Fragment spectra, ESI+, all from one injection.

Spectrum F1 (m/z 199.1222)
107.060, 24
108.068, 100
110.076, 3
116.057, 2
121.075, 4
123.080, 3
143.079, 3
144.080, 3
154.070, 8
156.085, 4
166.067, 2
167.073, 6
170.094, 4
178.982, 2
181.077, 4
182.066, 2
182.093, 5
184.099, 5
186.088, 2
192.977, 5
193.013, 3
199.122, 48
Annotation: Likely formula C13H14N2 ([M+H]+, ion C13H15N2+). A better scan would help confirm this. RT = 275 s.
Annotated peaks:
- 107.060: C6H7N2+ (C7H8 lost)
- 199.122: C13H15N2+ precursor

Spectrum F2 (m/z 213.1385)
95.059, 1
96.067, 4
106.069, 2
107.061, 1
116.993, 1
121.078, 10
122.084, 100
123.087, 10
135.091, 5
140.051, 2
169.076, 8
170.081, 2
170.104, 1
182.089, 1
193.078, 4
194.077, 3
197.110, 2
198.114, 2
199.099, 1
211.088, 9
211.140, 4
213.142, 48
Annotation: Likely formula C14H16N2 ([M+H]+, ion C14H17N2+). A better scan would help confirm this. RT = 290 s.
Annotated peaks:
- 135.091: C8H11N2+ (C6H6 lost)
- 169.076: C11H9N2+ (C3H8 lost)

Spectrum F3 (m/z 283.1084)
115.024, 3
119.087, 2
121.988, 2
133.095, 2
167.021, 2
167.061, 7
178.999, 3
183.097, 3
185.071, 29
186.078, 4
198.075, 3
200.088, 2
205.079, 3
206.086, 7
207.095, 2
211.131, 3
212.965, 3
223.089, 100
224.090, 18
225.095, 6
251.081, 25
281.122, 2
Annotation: Composition C16H15N2O3+; not identified further. A better scan would help confirm this. RT = 298 s

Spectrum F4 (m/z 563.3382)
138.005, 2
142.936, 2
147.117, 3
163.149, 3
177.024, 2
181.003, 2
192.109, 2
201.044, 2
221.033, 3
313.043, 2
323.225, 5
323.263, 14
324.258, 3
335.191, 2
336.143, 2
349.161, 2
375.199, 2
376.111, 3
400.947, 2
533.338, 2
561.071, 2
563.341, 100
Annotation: By mass alone: 163.149 C12H19+, 147.117 C11H15+. Formula: undetermined. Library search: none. RT = 310 s

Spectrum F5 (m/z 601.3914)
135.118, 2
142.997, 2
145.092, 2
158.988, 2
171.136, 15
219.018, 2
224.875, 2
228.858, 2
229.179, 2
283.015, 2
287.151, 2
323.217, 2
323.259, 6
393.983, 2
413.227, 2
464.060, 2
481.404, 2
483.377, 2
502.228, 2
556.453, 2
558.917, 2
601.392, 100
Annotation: By mass alone: 142.997 C5H3O5+, 135.118 C10H15+. Formula: undetermined. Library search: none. RT = 312 s

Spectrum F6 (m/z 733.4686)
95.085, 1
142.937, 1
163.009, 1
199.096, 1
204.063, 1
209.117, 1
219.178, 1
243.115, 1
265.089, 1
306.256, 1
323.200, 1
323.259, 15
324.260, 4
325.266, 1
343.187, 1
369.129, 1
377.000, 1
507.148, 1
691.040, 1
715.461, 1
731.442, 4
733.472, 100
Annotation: By mass alone: 95.085 C7H11+. Formula: undetermined. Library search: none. RT = 316 s

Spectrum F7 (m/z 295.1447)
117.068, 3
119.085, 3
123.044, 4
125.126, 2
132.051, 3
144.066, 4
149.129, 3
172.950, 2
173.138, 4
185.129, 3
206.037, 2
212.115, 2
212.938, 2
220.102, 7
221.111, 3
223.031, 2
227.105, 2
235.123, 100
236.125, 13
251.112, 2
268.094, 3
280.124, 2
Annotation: Tentative composition C18H19N2O2+. RT = 335 s.
Possible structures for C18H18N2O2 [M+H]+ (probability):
- 0.32 COC(=O)Cc1c(-c2ccc(C)cc2)nc2ccc(C)cn12
- 0.68 none of these
Annotated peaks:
- 235.123: C16H15N2+ (C2H4O2 lost)

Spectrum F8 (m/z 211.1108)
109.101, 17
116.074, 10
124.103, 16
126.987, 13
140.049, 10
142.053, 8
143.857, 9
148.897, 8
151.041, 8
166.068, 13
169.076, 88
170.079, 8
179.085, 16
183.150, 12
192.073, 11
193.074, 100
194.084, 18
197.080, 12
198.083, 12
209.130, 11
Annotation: Precursor loses NH3 to 194.084, CH4O to 179.085. By mass alone: 109.101 C8H13+. Formula: undetermined. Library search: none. RT = 343 s

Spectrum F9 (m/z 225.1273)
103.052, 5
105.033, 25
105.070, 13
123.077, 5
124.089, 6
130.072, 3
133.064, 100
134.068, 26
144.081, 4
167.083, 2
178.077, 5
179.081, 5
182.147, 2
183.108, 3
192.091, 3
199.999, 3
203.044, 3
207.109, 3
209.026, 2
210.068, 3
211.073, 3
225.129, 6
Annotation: Ranked ion formulas (unconfirmed): C16H17O+, score 0.95. If C16H17O+: fragment formulas: 133.064 C9H9O+, 105.070 C8H9+, 105.033 C7H5O+. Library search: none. RT = 359 s

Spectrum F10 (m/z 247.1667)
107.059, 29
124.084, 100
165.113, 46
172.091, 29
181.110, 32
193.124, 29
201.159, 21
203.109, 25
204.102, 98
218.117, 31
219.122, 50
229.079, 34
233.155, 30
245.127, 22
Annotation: Tentative composition C12H19N6+. The call may need more than this one scan. Some main peaks are unassigned, so the spectrum may be mixed. RT = 365 s

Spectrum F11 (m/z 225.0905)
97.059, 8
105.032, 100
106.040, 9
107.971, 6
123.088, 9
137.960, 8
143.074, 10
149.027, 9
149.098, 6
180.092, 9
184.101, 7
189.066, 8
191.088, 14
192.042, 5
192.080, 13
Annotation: Likely formula C15H12O2 ([M+H]+, ion C15H13O2+). RT = 374 s.
Possible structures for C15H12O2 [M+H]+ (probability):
- 0.33 Dibenzoylmethane, O=C(CC(=O)c1ccccc1)c1ccccc1
- 0.67 none of these
Annotated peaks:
- 105.032: C7H5O+

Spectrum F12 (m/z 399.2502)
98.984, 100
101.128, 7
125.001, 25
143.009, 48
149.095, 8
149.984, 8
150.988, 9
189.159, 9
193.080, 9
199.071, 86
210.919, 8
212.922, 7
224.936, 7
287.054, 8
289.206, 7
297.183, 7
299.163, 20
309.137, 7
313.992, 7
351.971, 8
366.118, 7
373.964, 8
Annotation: Tentatively Tri(butoxyethyl)phosphate, CCCCOCCOP(=O)(OCCOCCCC)OCCOCCCC (C18H39O7P, [M+H]+). RT = 376 s.
Possible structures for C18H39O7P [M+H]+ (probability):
- 0.61 Tri(butoxyethyl)phosphate, CCCCOCCOP(=O)(OCCOCCCC)OCCOCCCC
- 0.16 tris[1-(2-methylpropoxy)ethyl] phosphate, CC(C)COC(C)OP(=O)(OC(C)OCC(C)C)OC(C)OCC(C)C
- 0.23 none of these
Annotated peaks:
- 98.984: H4O4P+
- 125.001: C2H6O4P+
- 143.009: C2H8O5P+
- 149.095: C10H13O+
- 199.071: C6H16O5P+
- 297.183: C13H30O5P+
- 299.163: C12H28O6P+

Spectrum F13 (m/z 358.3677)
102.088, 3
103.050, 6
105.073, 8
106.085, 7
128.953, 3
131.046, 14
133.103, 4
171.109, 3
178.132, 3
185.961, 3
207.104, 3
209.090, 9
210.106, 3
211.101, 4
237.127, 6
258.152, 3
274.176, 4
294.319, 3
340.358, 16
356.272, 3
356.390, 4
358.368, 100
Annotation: Tentative composition C22H48NO2+. RT = 399 s

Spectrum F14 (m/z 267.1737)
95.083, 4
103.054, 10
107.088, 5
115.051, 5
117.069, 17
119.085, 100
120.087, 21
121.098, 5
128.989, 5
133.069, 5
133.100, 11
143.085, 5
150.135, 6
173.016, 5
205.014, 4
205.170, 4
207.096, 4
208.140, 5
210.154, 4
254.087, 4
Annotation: Likely formula C19H22O ([M+H]+, ion C19H23O+). RT = 416 s.
Possible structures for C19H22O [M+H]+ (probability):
- 0.10 1,3-bis(3,5-dimethylphenyl)propan-1-one, Cc1cc(C)cc(CCC(=O)c2cc(C)cc(C)c2)c1
- 0.90 none of these
Annotated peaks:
- 103.054: C8H7+
- 117.069: C9H9+
- 119.085: C9H11+
- 133.100: C10H13+
- 143.085: C11H11+

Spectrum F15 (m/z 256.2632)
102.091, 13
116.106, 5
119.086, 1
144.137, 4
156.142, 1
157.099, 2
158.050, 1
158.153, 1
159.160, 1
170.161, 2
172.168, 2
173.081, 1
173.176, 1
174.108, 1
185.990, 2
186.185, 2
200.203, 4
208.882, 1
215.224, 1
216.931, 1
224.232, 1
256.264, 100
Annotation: Likely formula C16H33NO ([M+H]+, ion C16H34NO+). RT = 428 s.
Annotated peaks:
- 102.091: C5H12NO+
- 116.106: C6H14NO+
- 144.137: C8H18NO+
- 158.153: C9H20NO+ (C7H14 lost)
- 172.168: C10H22NO+ (C6H12 lost)
- 186.185: C11H24NO+ (C5H10 lost)
- 256.264: C16H34NO+ precursor

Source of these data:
Sample origin: Actinomycetes
Data set: T ISH SEVEN STRAIN MODELLING
Accession: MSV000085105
